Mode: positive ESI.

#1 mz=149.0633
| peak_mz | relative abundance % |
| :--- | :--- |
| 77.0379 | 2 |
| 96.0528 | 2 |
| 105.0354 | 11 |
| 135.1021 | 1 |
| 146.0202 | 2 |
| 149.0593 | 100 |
No confident formula. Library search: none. RT 3.5 min.

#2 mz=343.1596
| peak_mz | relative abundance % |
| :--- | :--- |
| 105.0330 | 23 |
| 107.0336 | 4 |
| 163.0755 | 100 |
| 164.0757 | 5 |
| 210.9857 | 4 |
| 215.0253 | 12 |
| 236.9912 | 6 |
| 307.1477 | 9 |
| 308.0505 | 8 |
Tentative formulas, best first: C13H27O10+ (48% of fragment height). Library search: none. RT 5.6 min.

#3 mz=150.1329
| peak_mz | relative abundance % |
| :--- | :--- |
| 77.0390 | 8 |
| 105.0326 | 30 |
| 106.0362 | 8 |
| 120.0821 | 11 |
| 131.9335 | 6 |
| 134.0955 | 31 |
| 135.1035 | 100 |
No confident formula. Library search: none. RT 5.8 min.

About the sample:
Acquired on: maXis
Study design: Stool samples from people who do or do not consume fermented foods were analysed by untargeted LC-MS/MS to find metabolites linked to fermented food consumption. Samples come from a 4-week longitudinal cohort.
Run type: blank
Title: Danone fermentation study
